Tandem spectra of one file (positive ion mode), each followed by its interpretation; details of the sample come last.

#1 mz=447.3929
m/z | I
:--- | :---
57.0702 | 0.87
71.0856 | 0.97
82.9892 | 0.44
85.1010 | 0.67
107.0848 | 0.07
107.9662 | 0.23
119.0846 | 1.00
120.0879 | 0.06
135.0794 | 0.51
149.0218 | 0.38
Ion C26H56O3P+, likely [M+H]+ of C26H55O3P; structure open. This scan alone may not settle the call. Observed at 14.7 min.
Candidates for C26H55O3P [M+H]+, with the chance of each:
- ditridecyl hydrogen phosphite, CCCCCCCCCCCCCOP(O)OCCCCCCCCCCCCC 0.29
- bis(11-methyldodecyl) hydrogen phosphite, CC(C)CCCCCCCCCCOP(O)OCCCCCCCCCCC(C)C 0.06
- octyl bis(3,5,5-trimethylhexyl) phosphite, CCCCCCCCOP(OCCC(C)CC(C)(C)C)OCCC(C)CC(C)(C)C 0.03
- decyl dioctyl phosphite, CCCCCCCCCCOP(OCCCCCCCC)OCCCCCCCC 0.03
- CC(C)CCCCCCCOP(OCCCCCC(C)C)OCCCCCC(C)C (in silico) 0.03
- none of these 0.56
Peaks:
- 119.0846 C9H11+
- 107.0848 C8H11+
- 85.1010 C6H13+
- 82.9892 H4O3P+
- 71.0856 C5H11+
- 57.0702 C4H9+

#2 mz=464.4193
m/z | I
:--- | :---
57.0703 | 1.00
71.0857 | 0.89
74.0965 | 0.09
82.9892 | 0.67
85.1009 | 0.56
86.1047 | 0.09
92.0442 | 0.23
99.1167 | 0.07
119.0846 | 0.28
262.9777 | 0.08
Fragments with one fitting formula: 119.0846 C9H11+, 99.1167 C7H15+, 85.1009 C6H13+, 74.0965 C4H12N+, 71.0857 C5H11+. No confident formula. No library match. Observed at 14.7 min.

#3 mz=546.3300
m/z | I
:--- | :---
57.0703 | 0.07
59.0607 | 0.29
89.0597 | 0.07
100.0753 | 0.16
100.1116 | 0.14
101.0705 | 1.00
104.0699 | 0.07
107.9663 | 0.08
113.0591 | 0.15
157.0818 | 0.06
Fragments with one fitting formula: 113.0591 C6H9O2+, 104.0699 C4H10NO2+, 101.0705 C4H9N2O+, 100.1116 C6H14N+, 100.0753 C5H10NO+, 89.0597 C4H9O2+, 59.0607 C2H7N2+. No confident formula. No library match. Observed at 14.8 min.

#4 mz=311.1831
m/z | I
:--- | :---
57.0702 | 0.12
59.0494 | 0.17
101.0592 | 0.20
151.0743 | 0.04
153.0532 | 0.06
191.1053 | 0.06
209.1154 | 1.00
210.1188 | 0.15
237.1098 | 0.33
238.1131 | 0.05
Ion formula probably C17H27O5+. This spectrum alone may not be enough to confirm it. Observed at 14.8 min.
Peaks:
- 237.1098 C13H17O4+ loss of C4H10O
- 209.1154 C12H17O3+ loss of C5H10O2
- 191.1053 C12H15O2+ loss of C5H12O3
- 153.0532 C8H9O3+ loss of C9H18O2
- 151.0743 C9H11O2+ loss of C8H16O3
- 101.0592 C5H9O2+
- 59.0494 C3H7O+
- 57.0702 C4H9+

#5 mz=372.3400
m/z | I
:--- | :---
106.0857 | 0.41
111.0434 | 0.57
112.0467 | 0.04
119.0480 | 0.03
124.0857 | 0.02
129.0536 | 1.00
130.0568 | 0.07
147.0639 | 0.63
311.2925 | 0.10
Fragments with one fitting formula: 129.0536 C6H9O3+, 111.0434 C6H7O2+, 106.0857 C4H12NO2+. No confident formula. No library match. Observed at 14.9 min.

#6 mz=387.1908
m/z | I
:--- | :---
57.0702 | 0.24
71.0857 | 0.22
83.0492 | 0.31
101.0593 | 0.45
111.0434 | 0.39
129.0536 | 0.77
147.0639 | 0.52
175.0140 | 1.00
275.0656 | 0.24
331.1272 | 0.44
Fragments with one fitting formula: 129.0536 C6H9O3+, 111.0434 C6H7O2+, 101.0593 C5H9O2+, 83.0492 C5H7O+, 71.0857 C5H11+, 57.0702 C4H9+. Candidate ion formulas, none certain: C19H32O6P+ (score 0.20, explains 87%). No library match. Observed at 14.9 min.

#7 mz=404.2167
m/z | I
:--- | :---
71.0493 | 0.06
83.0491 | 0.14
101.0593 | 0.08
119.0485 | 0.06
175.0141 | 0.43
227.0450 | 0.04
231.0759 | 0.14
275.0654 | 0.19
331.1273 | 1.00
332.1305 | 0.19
Reads as metal adduct ion. Observed at 14.9 min.

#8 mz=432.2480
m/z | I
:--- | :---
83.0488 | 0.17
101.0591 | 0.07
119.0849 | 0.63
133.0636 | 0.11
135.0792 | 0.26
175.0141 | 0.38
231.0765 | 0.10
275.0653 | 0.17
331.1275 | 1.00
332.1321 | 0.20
Fragments with one fitting formula: 119.0849 C9H11+, 101.0591 C5H9O2+, 83.0488 C5H7O+. Candidate ion formulas, none certain: C21H39NO6P+ (score 0.39, explains 83%). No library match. Observed at 15.0 min.

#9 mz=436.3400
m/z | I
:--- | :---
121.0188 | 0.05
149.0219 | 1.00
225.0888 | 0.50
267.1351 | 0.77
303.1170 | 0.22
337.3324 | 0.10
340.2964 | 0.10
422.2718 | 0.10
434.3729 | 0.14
Ion formula probably C26H46NO4+. This scan alone may not settle the call. Observed at 15.0 min.

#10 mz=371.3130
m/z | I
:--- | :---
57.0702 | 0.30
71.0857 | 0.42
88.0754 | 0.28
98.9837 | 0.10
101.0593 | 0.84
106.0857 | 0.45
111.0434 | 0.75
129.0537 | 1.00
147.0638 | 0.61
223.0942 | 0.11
[M+H]+ of C22H42O4, probably Di(2-ethylhexyl) adipate, CCCCC(CC)COC(=O)CCCCC(=O)OCC(CC)CCCC. Observed at 15.0 min.
Candidates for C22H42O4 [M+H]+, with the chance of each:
- Di(2-ethylhexyl) adipate, CCCCC(CC)COC(=O)CCCCC(=O)OCC(CC)CCCC 0.86
- none of these 0.14
Peaks:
- 147.0638 C6H11O4+
- 129.0537 C6H9O3+
- 111.0434 C6H7O2+
- 101.0593 C5H9O2+
- 71.0857 C5H11+
- 57.0702 C4H9+ from *CCCC

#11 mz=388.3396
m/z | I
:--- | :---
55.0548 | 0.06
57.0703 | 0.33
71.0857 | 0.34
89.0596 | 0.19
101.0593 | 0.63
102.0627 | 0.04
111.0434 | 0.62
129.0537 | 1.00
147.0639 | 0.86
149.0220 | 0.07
[M+NH4]+ of C22H42O4, probably Di(2-ethylhexyl) adipate, CCCCC(CC)COC(=O)CCCCC(=O)OCC(CC)CCCC. Observed at 15.1 min.
Candidates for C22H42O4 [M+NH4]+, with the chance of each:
- Di(2-ethylhexyl) adipate, CCCCC(CC)COC(=O)CCCCC(=O)OCC(CC)CCCC 0.77
- none of these 0.23
Peaks:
- 147.0639 C6H11O4+
- 129.0537 C6H9O3+
- 111.0434 C6H7O2+
- 101.0593 C5H9O2+
- 71.0857 C5H11+
- 57.0703 C4H9+ from *CCCC
- 55.0548 C4H7+

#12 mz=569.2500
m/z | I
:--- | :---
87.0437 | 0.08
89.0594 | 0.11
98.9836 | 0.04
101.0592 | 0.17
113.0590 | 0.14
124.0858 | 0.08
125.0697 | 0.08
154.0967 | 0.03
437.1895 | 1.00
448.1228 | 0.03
Fragments with one fitting formula: 124.0858 C6H10N3+, 113.0590 C6H9O2+, 101.0592 C5H9O2+, 89.0594 C4H9O2+, 87.0437 C4H7O2+. No confident formula. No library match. Observed at 15.1 min.

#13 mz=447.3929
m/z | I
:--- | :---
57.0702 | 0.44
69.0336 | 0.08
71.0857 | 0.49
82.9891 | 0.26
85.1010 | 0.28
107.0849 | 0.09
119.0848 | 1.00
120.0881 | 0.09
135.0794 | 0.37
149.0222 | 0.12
Ion C26H56O3P+, likely [M+H]+ of C26H55O3P; structure open. This scan alone may not settle the call. Observed at 15.1 min.
Candidates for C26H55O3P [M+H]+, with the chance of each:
- ditridecyl hydrogen phosphite, CCCCCCCCCCCCCOP(O)OCCCCCCCCCCCCC 0.29
- bis(11-methyldodecyl) hydrogen phosphite, CC(C)CCCCCCCCCCOP(O)OCCCCCCCCCCC(C)C 0.06
- octyl bis(3,5,5-trimethylhexyl) phosphite, CCCCCCCCOP(OCCC(C)CC(C)(C)C)OCCC(C)CC(C)(C)C 0.03
- decyl dioctyl phosphite, CCCCCCCCCCOP(OCCCCCCCC)OCCCCCCCC 0.03
- CC(C)CCCCCCCOP(OCCCCCC(C)C)OCCCCCC(C)C (in silico) 0.03
- none of these 0.56
Peaks:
- 119.0848 C9H11+
- 107.0849 C8H11+
- 85.1010 C6H13+
- 82.9891 H4O3P+
- 71.0857 C5H11+
- 57.0702 C4H9+

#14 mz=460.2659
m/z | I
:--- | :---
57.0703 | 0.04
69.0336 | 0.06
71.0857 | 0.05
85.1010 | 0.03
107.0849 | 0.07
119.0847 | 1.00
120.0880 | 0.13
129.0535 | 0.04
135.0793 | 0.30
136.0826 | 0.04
Fragments with one fitting formula: 119.0847 C9H11+, 107.0849 C8H11+, 69.0336 C4H5O+. No confident formula. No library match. Observed at 15.1 min.

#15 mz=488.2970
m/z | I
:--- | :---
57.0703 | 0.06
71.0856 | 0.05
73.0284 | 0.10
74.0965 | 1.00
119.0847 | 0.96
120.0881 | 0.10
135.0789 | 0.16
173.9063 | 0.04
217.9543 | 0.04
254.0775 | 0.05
Fragments with one fitting formula: 119.0847 C9H11+, 74.0965 C4H12N+, 73.0284 C3H5O2+. No confident formula. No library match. Observed at 15.1 min.

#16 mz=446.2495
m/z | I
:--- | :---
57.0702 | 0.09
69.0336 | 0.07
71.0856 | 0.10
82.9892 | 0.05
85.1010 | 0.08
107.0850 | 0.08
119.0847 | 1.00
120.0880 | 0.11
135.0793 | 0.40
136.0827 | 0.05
Ion C25H36NO6+, likely [M+NH4]+ of C25H32O6; structure open. Observed at 15.1 min.
Candidates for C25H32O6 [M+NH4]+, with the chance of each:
- Cc1ccc(C2OC(C(O)CO)C3OC(c4ccc(C)c(C)c4)OC(C)C3O2)cc1C 0.13
- Cc1ccc(C2OC3COC(c4ccc(C(C)C)cc4)OC3C(C(O)CO)O2)cc1C 0.09
- Cc1ccc(C2OCC3OC(c4ccc(C(C)C)cc4)OC(C(O)CO)C3O2)cc1C 0.05
- none of these 0.73
Peaks:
- 135.0793 C9H11O+
- 119.0847 C9H11+
- 107.0850 C8H11+
- 85.1010 C6H13+
- 71.0856 C5H11+
- 69.0336 C4H5O+
- 57.0702 C4H9+

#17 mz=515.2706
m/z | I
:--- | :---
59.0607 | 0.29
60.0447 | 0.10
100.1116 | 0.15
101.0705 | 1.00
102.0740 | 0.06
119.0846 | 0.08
Fragments with one fitting formula: 119.0846 C9H11+, 101.0705 C4H9N2O+, 100.1116 C6H14N+, 60.0447 C2H6NO+, 59.0607 C2H7N2+. Candidate ion formulas, none certain: C28H39N2O7+ (score 0.34, explains 85%). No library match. Observed at 15.1 min.

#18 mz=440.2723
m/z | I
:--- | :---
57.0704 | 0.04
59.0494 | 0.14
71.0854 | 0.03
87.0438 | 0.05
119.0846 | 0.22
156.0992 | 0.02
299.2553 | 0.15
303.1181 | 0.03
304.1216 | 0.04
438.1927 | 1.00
Losses from the precursor: C2H8NO4P to 299.2553. Fragments with one fitting formula: 119.0846 C9H11+, 87.0438 C4H7O2+, 59.0494 C3H7O+. No confident formula. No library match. Observed at 15.1 min.

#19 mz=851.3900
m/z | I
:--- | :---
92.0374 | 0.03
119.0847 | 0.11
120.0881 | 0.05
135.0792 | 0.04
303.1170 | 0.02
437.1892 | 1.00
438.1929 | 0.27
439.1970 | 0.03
Ion formula probably C48H60NaO12+. Observed at 15.2 min.
Peaks:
- 119.0847 C9H11+

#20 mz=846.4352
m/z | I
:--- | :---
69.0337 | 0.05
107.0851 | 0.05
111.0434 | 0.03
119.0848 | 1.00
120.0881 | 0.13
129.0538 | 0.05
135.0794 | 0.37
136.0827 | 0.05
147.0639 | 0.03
Ion formula probably C48H64NO12+. This ion alone may not settle the call. Observed at 15.2 min.
Peaks:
- 135.0794 C9H11O+
- 129.0538 C6H9O3+
- 119.0848 C9H11+
- 107.0851 C8H11+
- 69.0337 C4H5O+

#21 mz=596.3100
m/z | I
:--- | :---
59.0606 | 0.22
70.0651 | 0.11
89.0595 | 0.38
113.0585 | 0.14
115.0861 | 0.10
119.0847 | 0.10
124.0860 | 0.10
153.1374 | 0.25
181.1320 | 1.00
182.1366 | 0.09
Fragments with one fitting formula: 153.1374 C9H17N2+, 124.0860 C6H10N3+, 119.0847 C9H11+, 115.0861 C5H11N2O+, 89.0595 C4H9O2+, 70.0651 C4H8N+, 59.0606 C2H7N2+. Possible markers: 89.0595 (polyethylene glycol unit). Candidate ion formulas, none certain: C24H46N5O12+ (score 0.11, explains 85%). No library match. Observed at 15.2 min.

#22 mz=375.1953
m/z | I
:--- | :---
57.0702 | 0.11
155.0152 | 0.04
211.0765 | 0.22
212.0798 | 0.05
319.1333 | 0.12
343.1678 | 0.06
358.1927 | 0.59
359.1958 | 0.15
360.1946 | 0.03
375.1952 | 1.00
Ion C22H31O3S+, likely [M+H]+ of C22H30O3S; structure open. Likely class: Benzene and substituted derivatives. Observed at 15.2 min.
Candidates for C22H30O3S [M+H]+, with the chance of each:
- Cc1cc(O)c(C(C)(C)C)cc1S(=O)c1cc(C(C)(C)C)c(O)cc1C 0.19
- Cc1cc(S(=O)c2cc(C)c(O)c(C(C)(C)C)c2)cc(C(C)(C)C)c1O 0.18
- none of these 0.63
Peaks:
- 375.1952 C22H31O3S+ precursor
- 358.1927 C22H30O2S+•
- 319.1333 C18H23O3S+ loss of C4H8
- 211.0765 C11H15O2S+ loss of C11H16O
- 155.0152 C7H7O2S+
- 57.0702 C4H9+

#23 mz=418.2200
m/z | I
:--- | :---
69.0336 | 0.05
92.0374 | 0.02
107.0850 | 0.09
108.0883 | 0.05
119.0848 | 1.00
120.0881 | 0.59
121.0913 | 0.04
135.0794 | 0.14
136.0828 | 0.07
Fragments with one fitting formula: 135.0794 C9H11O+, 119.0848 C9H11+, 107.0850 C8H11+. No confident formula. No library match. Observed at 15.2 min.

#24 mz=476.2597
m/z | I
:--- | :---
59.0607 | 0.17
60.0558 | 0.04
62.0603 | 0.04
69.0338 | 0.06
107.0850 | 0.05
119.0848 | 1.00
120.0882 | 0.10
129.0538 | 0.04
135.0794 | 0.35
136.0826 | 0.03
Fragments with one fitting formula: 135.0794 C9H11O+, 119.0848 C9H11+. No confident formula. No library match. Observed at 15.2 min.

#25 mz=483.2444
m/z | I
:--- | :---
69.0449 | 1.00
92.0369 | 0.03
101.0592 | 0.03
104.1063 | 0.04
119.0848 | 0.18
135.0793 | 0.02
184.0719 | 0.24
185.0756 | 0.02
Fragments with one fitting formula: 119.0848 C9H11+, 69.0449 C3H5N2+. Candidate ion formulas, none certain: C27H35N2O6+ (score 0.19, explains 82%). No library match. Observed at 15.2 min.

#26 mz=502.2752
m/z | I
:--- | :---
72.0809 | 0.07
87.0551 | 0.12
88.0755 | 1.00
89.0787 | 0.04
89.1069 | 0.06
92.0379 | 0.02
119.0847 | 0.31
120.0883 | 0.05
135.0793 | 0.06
Fragments with one fitting formula: 119.0847 C9H11+, 89.1069 C4H13N2+, 88.0755 C4H10NO+, 87.0551 C3H7N2O+, 72.0809 C4H10N+. No confident formula. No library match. Observed at 15.2 min.

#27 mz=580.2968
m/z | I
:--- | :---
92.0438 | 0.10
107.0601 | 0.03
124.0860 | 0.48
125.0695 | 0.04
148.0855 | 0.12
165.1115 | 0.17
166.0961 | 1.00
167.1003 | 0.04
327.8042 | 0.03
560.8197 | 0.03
Fragments with one fitting formula: 166.0961 C8H12N3O+, 148.0855 C8H10N3+, 124.0860 C6H10N3+. No confident formula. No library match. Observed at 15.2 min.

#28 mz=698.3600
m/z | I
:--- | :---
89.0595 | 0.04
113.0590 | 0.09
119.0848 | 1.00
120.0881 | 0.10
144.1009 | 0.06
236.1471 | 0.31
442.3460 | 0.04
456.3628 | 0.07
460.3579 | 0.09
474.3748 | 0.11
Fragments with one fitting formula: 144.1009 C7H14NO2+, 119.0848 C9H11+, 113.0590 C6H9O2+. Candidate ion formulas, none certain: C32H57N3NaO10S+ (score 0.13, explains 100%). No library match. Observed at 15.5 min.

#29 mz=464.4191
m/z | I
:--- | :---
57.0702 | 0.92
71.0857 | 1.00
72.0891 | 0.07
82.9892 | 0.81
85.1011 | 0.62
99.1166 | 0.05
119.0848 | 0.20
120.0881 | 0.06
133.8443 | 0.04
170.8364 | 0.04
Fragments with one fitting formula: 119.0848 C9H11+, 99.1166 C7H15+, 85.1011 C6H13+, 71.0857 C5H11+, 57.0702 C4H9+. No confident formula. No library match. Observed at 15.5 min.

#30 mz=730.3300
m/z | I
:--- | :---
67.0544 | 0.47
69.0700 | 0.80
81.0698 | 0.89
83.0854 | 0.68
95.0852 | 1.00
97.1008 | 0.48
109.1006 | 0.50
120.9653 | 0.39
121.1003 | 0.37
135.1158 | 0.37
Fragments with one fitting formula: 135.1158 C10H15+, 121.1003 C9H13+, 109.1006 C8H13+, 97.1008 C7H13+, 95.0852 C7H11+, 83.0854 C6H11+, 81.0698 C6H9+, 69.0700 C5H9+, 67.0544 C5H7+. No confident formula. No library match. Observed at 15.5 min.

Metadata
Organism: Theonella swinhoei
Instrument: Q Exactive
Study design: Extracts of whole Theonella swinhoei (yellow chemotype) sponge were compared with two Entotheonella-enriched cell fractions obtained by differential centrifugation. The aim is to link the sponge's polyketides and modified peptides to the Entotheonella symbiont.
Strain: yellow chemotype
Title: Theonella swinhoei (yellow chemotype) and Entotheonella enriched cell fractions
